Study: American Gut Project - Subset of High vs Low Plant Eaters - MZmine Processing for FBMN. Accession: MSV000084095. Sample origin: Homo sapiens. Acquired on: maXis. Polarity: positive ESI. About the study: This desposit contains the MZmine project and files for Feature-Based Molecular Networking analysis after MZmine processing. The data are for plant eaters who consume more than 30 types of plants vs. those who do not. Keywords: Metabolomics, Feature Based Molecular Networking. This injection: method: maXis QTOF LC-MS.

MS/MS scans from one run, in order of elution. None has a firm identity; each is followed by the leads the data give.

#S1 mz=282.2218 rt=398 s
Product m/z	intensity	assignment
79.0552	2
85.0261	4
89.0591	3
94.0659	3	C6H8N+ loss of C14H20
95.0846	6	C7H11+ loss of C13H17N
100.1235	4
101.0911	3
107.0820	2
111.0725	3
115.0567	3
119.0745	10
123.1155	3
125.0943	5
133.0870	5
134.0959	62	C9H12N+ loss of C11H16
135.1046	4
135.1172	6	C10H15+ (piece *c1ccc(C(C)(C)C)cc1)
136.1312	2
171.1377	2
179.1788	3	C13H23+ loss of C7H5N
181.1570	5
197.2286	4
211.1339	11	C15H17N+•
211.1993	3
213.1553	3
238.1527	2
247.2464	4
282.2215	100	precursor
Likely DBDPA, CC(C)(C)c1ccc(Nc2ccc(C(C)(C)C)cc2)cc1 (C20H27N, [M+H]+). Estimated probability 0.82.
Structure candidates for C20H27N [M+H]+, most likely first: DBDPA, CC(C)(C)c1ccc(Nc2ccc(C(C)(C)C)cc2)cc1: 0.82; N-phenyl-4-(2,4,4-trimethylpentan-2-yl)aniline, CC(C)(C)CC(C)(C)c1ccc(Nc2ccccc2)cc1: 0.07; something else: 0.11

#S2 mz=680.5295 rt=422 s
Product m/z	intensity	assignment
81.0715	4
111.1148	3
133.0850	4
136.0447	2
163.1482	3
171.1375	100	C10H19O2+
172.1403	6
199.1727	7
227.1930	5
229.1416	3
240.2660	3
255.2313	92	C16H31O2+
256.2354	20
259.1618	2
299.2562	8	C18H35O3+
307.2680	3
311.2946	5	C20H39O2+
339.3255	9	C22H43O2+
453.3233	3
510.4974	3
520.5082	3
538.5172	16	C34H68NO3+ loss of C2H6O7
539.5409	3
541.3726	4
636.5181	2
677.4149	3
678.4507	2
680.5356	33	precursor
Ion C36H74NO10+, likely [M+NH4]+ of C36H70O10; structure open. Estimated probability 0.90.
Structure candidates for C36H70O10 [M+NH4]+, most likely first: CCCCCCCCCCCCCC(=O)OCCOCCOCCOCCOCCOCCOCCOC(=O)CCCCCCC (in silico): 0.20; something else: 0.80

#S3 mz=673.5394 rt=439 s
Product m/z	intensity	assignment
83.0858	5	C6H11+
125.0971	7
143.0846	5	C11H11+
145.1019	10
146.1028	6
149.1310	12
159.1175	6
161.1333	6
199.1484	6	C15H19+
201.1636	6	C15H21+
213.1638	6	C16H21+
215.1811	7
227.1444	6
245.1522	15	C16H21O2+
247.2407	5	C18H31+
283.2661	9
309.2588	28
310.2639	5
321.3157	6	C22H41O+
337.2514	16	C24H33O+
338.3407	43
355.2632	100	C24H35O2+
356.2662	20
357.2795	7	C24H37O2+
373.2724	28	C24H37O3+
374.2762	9
637.5220	6
638.5273	5
Ion C42H73O6+, likely [M+H]+ of C42H72O6; structure open. Likely class: Steroids and steroid derivatives. This scan alone may not settle the call. Estimated probability 0.88.
